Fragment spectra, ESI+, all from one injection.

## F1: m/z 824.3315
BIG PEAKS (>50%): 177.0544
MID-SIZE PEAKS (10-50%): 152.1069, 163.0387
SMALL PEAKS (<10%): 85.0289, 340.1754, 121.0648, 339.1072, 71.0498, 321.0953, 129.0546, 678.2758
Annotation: C39H54NO18+; most likely C39H53NO18 as [M+H]+. No structure assigned. RT 3.7 min.
Peaks:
340.1754 = C17H26NO6+
339.1072 = C16H19O8+
177.0544 = C10H9O3+
163.0387 = C9H7O3+
152.1069 = C9H14NO+
129.0546 = C6H9O3+
121.0648 = C8H9O+
85.0289 = C4H5O2+
71.0498 = C4H7O+

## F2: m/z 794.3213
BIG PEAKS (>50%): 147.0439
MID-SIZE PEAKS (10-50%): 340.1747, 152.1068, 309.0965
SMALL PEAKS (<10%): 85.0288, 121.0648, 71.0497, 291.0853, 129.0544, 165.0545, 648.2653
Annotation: C38H52NO17+; most likely C38H51NO17 as [M+H]+. No structure assigned. Likely class: Organooxygen compounds. RT 3.8 min.
Peaks:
340.1747 = C17H26NO6+
309.0965 = C15H17O7+
291.0853 = C15H15O6+
165.0545 = C9H9O3+
152.1068 = C9H14NO+
147.0439 = C9H7O2+
129.0544 = C6H9O3+
121.0648 = C8H9O+
85.0288 = C4H5O2+
71.0497 = C4H7O+

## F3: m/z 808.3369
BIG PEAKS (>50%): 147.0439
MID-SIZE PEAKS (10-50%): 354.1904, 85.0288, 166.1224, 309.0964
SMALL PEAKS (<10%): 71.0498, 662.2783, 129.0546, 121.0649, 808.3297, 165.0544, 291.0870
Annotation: C39H54NO17+; most likely C39H53NO17 as [M+H]+. No structure assigned. RT 3.8 min.
Peaks:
354.1904 = C18H28NO6+
309.0964 = C15H17O7+
291.0870 = C15H15O6+
166.1224 = C10H16NO+
165.0544 = C9H9O3+
147.0439 = C9H7O2+
129.0546 = C6H9O3+
121.0649 = C8H9O+
85.0288 = C4H5O2+
71.0498 = C4H7O+

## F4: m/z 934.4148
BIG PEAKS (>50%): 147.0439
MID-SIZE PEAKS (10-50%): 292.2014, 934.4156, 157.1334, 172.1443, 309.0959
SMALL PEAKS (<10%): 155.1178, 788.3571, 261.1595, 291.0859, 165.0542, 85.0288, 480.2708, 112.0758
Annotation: Best ion formula, uncertain: C45H64N3O18+. RT 3.8 min.
Peaks:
934.4156 = precursor
292.2014 = C16H26N3O2+
291.0859 = C15H15O6+
261.1595 = C15H21N2O2+
172.1443 = C8H18N3O+
165.0542 = C9H9O3+
157.1334 = C8H17N2O+
155.1178 = C8H15N2O+
147.0439 = C9H7O2+
85.0288 = C4H5O2+

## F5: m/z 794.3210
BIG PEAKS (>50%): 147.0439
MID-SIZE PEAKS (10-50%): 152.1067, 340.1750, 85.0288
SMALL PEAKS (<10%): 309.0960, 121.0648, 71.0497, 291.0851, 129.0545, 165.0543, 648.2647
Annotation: C38H52NO17+; most likely C38H51NO17 as [M+H]+. No structure assigned. Likely class: Organooxygen compounds. RT 3.8 min.
Peaks:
648.2647 = C32H42NO13+
340.1750 = C17H26NO6+
309.0960 = C15H17O7+
165.0543 = C9H9O3+
152.1067 = C9H14NO+
147.0439 = C9H7O2+
129.0545 = C6H9O3+
121.0648 = C8H9O+
85.0288 = C4H5O2+
71.0497 = C4H7O+

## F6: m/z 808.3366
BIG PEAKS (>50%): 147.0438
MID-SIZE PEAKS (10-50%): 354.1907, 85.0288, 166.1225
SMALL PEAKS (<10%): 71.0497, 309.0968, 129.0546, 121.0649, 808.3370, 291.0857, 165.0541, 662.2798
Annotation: C39H54NO17+; most likely C39H53NO17 as [M+H]+. No structure assigned. RT 3.8 min.
Peaks:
808.3370 = precursor
662.2798 = C33H44NO13+
354.1907 = C18H28NO6+
309.0968 = C15H17O7+
291.0857 = C15H15O6+
166.1225 = C10H16NO+
165.0541 = C9H9O3+
147.0438 = C9H7O2+
129.0546 = C6H9O3+
121.0649 = C8H9O+
85.0288 = C4H5O2+
71.0497 = C4H7O+

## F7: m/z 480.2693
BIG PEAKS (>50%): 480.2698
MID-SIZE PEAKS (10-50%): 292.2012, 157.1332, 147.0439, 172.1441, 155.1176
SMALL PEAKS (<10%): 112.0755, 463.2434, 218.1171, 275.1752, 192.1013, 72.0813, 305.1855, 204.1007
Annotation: Mass differences fit NH3 to 463.2434. Ranked ion formulas (unconfirmed): C24H38N3O7+ 0.57. Assuming C24H38N3O7+: fragments: 463.2434 C24H35N2O7+, 305.1855 C17H25N2O3+, 292.2012 C16H26N3O2+, 275.1752 C16H23N2O2+, 218.1171 C13H16NO2+, 192.1013 C11H14NO2+, 172.1441 C8H18N3O+, 157.1332 C8H17N2O+, 155.1176 C8H15N2O+, 147.0439 C9H7O2+, 112.0755 C6H10NO+, 72.0813 C4H10N+. RT 3.8 min.

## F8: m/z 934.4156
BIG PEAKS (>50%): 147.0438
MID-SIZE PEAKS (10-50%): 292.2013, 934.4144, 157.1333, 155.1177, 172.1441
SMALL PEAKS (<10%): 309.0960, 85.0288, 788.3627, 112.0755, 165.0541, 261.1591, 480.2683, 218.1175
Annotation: Best ion formula, uncertain: C45H64N3O18+. RT 3.8 min.
Peaks:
934.4144 = precursor
788.3627 = C39H54N3O14+
292.2013 = C16H26N3O2+
172.1441 = C8H18N3O+
157.1333 = C8H17N2O+
155.1177 = C8H15N2O+
147.0438 = C9H7O2+
85.0288 = C4H5O2+

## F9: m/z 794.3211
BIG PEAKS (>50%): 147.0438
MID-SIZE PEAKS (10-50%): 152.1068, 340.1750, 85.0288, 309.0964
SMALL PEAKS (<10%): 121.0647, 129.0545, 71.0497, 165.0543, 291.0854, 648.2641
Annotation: C38H52NO17+; most likely C38H51NO17 as [M+H]+. No structure assigned. Likely class: Organooxygen compounds. RT 3.8 min.
Peaks:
648.2641 = C32H42NO13+
340.1750 = C17H26NO6+
309.0964 = C15H17O7+
291.0854 = C15H15O6+
165.0543 = C9H9O3+
152.1068 = C9H14NO+
147.0438 = C9H7O2+
129.0545 = C6H9O3+
121.0647 = C8H9O+
85.0288 = C4H5O2+
71.0497 = C4H7O+

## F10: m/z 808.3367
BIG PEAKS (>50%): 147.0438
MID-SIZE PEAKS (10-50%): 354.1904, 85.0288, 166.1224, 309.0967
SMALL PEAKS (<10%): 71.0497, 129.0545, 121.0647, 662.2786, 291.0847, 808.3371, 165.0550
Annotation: C39H54NO17+; most likely C39H53NO17 as [M+H]+. No structure assigned. RT 3.8 min.
Peaks:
808.3371 = precursor
354.1904 = C18H28NO6+
309.0967 = C15H17O7+
166.1224 = C10H16NO+
165.0550 = C9H9O3+
147.0438 = C9H7O2+
129.0545 = C6H9O3+
121.0647 = C8H9O+
85.0288 = C4H5O2+
71.0497 = C4H7O+

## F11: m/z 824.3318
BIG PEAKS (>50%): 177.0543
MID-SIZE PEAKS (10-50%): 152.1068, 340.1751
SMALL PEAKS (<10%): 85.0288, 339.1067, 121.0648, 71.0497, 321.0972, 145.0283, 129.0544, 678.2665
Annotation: C39H54NO18+; most likely C39H53NO18 as [M+H]+. No structure assigned. RT 3.8 min.
Peaks:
340.1751 = C17H26NO6+
339.1067 = C16H19O8+
321.0972 = C16H17O7+
177.0543 = C10H9O3+
152.1068 = C9H14NO+
121.0648 = C8H9O+
85.0288 = C4H5O2+
71.0497 = C4H7O+

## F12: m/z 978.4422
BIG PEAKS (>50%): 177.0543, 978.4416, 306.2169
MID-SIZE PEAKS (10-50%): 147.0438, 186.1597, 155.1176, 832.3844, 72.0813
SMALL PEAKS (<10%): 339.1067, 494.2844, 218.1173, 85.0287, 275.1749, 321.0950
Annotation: Best ion formula, uncertain: C47H68N3O19+. RT 3.8 min.
Peaks:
978.4416 = precursor
339.1067 = C16H19O8+
306.2169 = C17H28N3O2+
275.1749 = C16H23N2O2+
218.1173 = C13H16NO2+
186.1597 = C9H20N3O+
177.0543 = C10H9O3+
155.1176 = C8H15N2O+
147.0438 = C9H7O2+
85.0287 = C4H5O2+
72.0813 = C4H10N+

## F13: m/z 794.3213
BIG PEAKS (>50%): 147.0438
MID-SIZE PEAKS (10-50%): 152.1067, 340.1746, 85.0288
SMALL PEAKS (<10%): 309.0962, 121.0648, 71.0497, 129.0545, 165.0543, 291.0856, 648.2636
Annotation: C38H52NO17+; most likely C38H51NO17 as [M+H]+. No structure assigned. Likely class: Organooxygen compounds. RT 3.8 min.
Peaks:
340.1746 = C17H26NO6+
309.0962 = C15H17O7+
291.0856 = C15H15O6+
165.0543 = C9H9O3+
152.1067 = C9H14NO+
147.0438 = C9H7O2+
129.0545 = C6H9O3+
121.0648 = C8H9O+
85.0288 = C4H5O2+
71.0497 = C4H7O+

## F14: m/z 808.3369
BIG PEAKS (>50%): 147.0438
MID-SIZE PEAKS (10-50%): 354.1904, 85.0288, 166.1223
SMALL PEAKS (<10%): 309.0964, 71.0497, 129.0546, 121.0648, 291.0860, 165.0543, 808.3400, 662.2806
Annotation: C39H54NO17+; most likely C39H53NO17 as [M+H]+. No structure assigned. RT 3.8 min.
Peaks:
808.3400 = precursor
662.2806 = C33H44NO13+
354.1904 = C18H28NO6+
309.0964 = C15H17O7+
291.0860 = C15H15O6+
166.1223 = C10H16NO+
165.0543 = C9H9O3+
147.0438 = C9H7O2+
129.0546 = C6H9O3+
121.0648 = C8H9O+
85.0288 = C4H5O2+
71.0497 = C4H7O+

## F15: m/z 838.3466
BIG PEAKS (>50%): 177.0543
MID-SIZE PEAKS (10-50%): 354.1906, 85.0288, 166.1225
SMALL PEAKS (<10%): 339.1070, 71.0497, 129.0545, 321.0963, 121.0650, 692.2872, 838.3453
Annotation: Best ion formula, uncertain: C40H56NO18+. RT 3.8 min.
Peaks:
838.3453 = precursor
354.1906 = C18H28NO6+
339.1070 = C16H19O8+
321.0963 = C16H17O7+
177.0543 = C10H9O3+
166.1225 = C10H16NO+
129.0545 = C6H9O3+
121.0650 = C8H9O+
85.0288 = C4H5O2+
71.0497 = C4H7O+

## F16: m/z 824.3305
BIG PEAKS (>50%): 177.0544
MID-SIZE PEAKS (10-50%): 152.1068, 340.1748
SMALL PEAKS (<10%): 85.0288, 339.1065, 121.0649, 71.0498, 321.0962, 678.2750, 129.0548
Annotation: C39H54NO18+; most likely C39H53NO18 as [M+H]+. No structure assigned. RT 3.8 min.
Peaks:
340.1748 = C17H26NO6+
339.1065 = C16H19O8+
321.0962 = C16H17O7+
177.0544 = C10H9O3+
152.1068 = C9H14NO+
121.0649 = C8H9O+
85.0288 = C4H5O2+
71.0498 = C4H7O+

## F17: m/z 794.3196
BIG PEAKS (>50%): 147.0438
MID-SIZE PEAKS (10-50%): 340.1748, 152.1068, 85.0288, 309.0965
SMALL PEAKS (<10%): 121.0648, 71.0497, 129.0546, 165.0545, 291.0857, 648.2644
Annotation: C38H52NO17+; most likely C38H51NO17 as [M+H]+. No structure assigned. Likely class: Organooxygen compounds. RT 3.8 min.
Peaks:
340.1748 = C17H26NO6+
309.0965 = C15H17O7+
291.0857 = C15H15O6+
165.0545 = C9H9O3+
152.1068 = C9H14NO+
147.0438 = C9H7O2+
129.0546 = C6H9O3+
121.0648 = C8H9O+
85.0288 = C4H5O2+
71.0497 = C4H7O+

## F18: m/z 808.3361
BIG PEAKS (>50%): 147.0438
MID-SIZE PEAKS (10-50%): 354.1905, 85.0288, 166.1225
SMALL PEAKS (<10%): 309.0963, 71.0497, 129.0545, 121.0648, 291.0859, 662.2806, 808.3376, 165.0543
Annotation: C39H54NO17+; most likely C39H53NO17 as [M+H]+. No structure assigned. RT 3.8 min.
Peaks:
808.3376 = precursor
662.2806 = C33H44NO13+
354.1905 = C18H28NO6+
309.0963 = C15H17O7+
291.0859 = C15H15O6+
166.1225 = C10H16NO+
147.0438 = C9H7O2+
129.0545 = C6H9O3+
121.0648 = C8H9O+
85.0288 = C4H5O2+
71.0497 = C4H7O+

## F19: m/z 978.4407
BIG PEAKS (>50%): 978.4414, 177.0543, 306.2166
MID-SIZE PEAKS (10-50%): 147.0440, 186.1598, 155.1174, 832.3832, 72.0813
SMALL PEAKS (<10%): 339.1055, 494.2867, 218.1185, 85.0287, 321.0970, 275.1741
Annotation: Best ion formula, uncertain: C47H68N3O19+. RT 3.9 min.
Peaks:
978.4414 = precursor
339.1055 = C11H19N2O10+
321.0970 = C16H17O7+
306.2166 = C17H28N3O2+
218.1185 = C13H16NO2+
186.1598 = C9H20N3O+
177.0543 = C10H9O3+
155.1174 = C8H15N2O+
147.0440 = C9H7O2+
85.0287 = C4H5O2+
72.0813 = C4H10N+

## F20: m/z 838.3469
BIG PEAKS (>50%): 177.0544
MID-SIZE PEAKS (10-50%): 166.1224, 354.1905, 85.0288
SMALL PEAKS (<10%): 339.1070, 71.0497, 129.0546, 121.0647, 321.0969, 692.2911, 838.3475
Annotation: Best ion formula, uncertain: C40H56NO18+. RT 3.9 min.
Peaks:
838.3475 = precursor
354.1905 = C18H28NO6+
339.1070 = C16H19O8+
321.0969 = C16H17O7+
177.0544 = C10H9O3+
166.1224 = C10H16NO+
129.0546 = C6H9O3+
121.0647 = C8H9O+
85.0288 = C4H5O2+
71.0497 = C4H7O+

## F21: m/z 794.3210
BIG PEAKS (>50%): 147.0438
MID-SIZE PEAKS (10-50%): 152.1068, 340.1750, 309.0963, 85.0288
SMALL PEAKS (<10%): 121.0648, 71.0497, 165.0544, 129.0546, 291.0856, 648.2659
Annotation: C38H52NO17+; most likely C38H51NO17 as [M+H]+. No structure assigned. Likely class: Organooxygen compounds. RT 3.9 min.
Peaks:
648.2659 = C32H42NO13+
340.1750 = C17H26NO6+
309.0963 = C15H17O7+
291.0856 = C15H15O6+
165.0544 = C9H9O3+
152.1068 = C9H14NO+
147.0438 = C9H7O2+
129.0546 = C6H9O3+
121.0648 = C8H9O+
85.0288 = C4H5O2+
71.0497 = C4H7O+

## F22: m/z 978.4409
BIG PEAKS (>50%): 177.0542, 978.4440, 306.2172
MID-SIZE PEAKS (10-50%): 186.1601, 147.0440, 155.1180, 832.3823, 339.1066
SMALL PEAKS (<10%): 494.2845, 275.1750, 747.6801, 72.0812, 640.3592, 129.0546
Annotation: Best ion formula, uncertain: C47H68N3O19+. RT 3.9 min.
Peaks:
978.4440 = precursor
640.3592 = C35H50N3O8+
306.2172 = C17H28N3O2+
275.1750 = C16H23N2O2+
186.1601 = C9H20N3O+
177.0542 = C10H9O3+
155.1180 = C8H15N2O+
147.0440 = C9H7O2+
129.0546 = C6H9O3+
72.0812 = C4H10N+

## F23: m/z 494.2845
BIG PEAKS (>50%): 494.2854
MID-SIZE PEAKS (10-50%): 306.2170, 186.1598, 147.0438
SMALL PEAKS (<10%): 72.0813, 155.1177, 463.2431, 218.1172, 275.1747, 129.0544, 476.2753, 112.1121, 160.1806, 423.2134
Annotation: Mass differences fit CH5N to 463.2431. Low-mass fragments fit 72.0813 C4H10N+. Ranked ion formulas (unconfirmed): C25H40N3O7+ 0.22. RT 3.9 min.

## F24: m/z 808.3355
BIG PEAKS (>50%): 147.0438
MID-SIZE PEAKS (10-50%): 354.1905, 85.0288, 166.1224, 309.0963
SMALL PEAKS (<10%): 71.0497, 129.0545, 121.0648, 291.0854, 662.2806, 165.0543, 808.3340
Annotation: C39H54NO17+; most likely C39H53NO17 as [M+H]+. No structure assigned. RT 3.9 min.
Peaks:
808.3340 = precursor
662.2806 = C33H44NO13+
354.1905 = C18H28NO6+
309.0963 = C15H17O7+
291.0854 = C15H15O6+
166.1224 = C10H16NO+
147.0438 = C9H7O2+
129.0545 = C6H9O3+
121.0648 = C8H9O+
85.0288 = C4H5O2+
71.0497 = C4H7O+

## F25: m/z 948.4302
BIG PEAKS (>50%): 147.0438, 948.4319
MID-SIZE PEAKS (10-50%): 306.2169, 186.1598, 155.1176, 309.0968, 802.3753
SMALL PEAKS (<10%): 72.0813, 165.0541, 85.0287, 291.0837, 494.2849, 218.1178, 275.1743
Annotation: Mass differences fit C6H10O4 to 802.3753. Low-mass fragments fit 85.0287 C4H5O2+, 72.0813 C4H10N+. RT 3.9 min.

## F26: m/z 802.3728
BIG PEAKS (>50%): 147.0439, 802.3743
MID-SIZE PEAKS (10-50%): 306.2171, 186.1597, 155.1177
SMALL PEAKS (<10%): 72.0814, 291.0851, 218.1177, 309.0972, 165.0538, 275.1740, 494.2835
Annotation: Best ion formula, uncertain: C34H60NO20+. Another ion of the same compound would help confirm this. RT 3.9 min.
Peaks:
802.3743 = precursor
309.0972 = C15H17O7+
291.0851 = C15H15O6+
218.1177 = C13H16NO2+
147.0439 = C9H7O2+
72.0814 = C4H10N+

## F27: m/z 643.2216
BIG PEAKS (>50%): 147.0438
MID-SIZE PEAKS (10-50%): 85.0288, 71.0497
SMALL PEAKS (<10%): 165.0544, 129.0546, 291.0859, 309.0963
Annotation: Ranked ion formulas (unconfirmed): C29H39O16+ 0.62; C27H40NaO16+ 0.31. If right, neutral C29H38O16, [M+H]+. Assuming C29H39O16+: fragments: 309.0963 C15H17O7+, 291.0859 C15H15O6+, 165.0544 C9H9O3+, 147.0438 C9H7O2+, 129.0546 C6H9O3+, 85.0288 C4H5O2+, 71.0497 C4H7O+. RT 3.9 min.

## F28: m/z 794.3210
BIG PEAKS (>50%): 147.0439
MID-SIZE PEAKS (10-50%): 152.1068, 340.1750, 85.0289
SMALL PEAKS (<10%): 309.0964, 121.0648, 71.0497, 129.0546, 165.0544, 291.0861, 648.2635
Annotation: C38H52NO17+; most likely C38H51NO17 as [M+H]+. No structure assigned. Likely class: Organooxygen compounds. RT 3.9 min.
Peaks:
340.1750 = C17H26NO6+
309.0964 = C15H17O7+
291.0861 = C15H15O6+
165.0544 = C9H9O3+
152.1068 = C9H14NO+
147.0439 = C9H7O2+
129.0546 = C6H9O3+
121.0648 = C8H9O+
85.0289 = C4H5O2+
71.0497 = C4H7O+

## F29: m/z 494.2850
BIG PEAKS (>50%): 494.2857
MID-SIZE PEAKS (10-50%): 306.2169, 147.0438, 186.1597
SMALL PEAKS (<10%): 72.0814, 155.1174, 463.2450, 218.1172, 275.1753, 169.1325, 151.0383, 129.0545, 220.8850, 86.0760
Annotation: Mass differences fit CH5N to 463.2450. Low-mass fragments fit 72.0814 C4H10N+. Ranked ion formulas (unconfirmed): C25H40N3O7+ 0.09. RT 3.9 min.

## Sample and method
Sample origin: Selaginella kraussiana
Acquired on: Orbitrap Fusion
Study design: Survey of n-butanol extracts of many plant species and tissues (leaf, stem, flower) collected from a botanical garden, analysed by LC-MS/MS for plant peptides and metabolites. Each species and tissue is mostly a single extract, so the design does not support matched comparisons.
Setting: botanical garden, adult live plants
Data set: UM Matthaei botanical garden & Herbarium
Tags: Plant peptides
Accession: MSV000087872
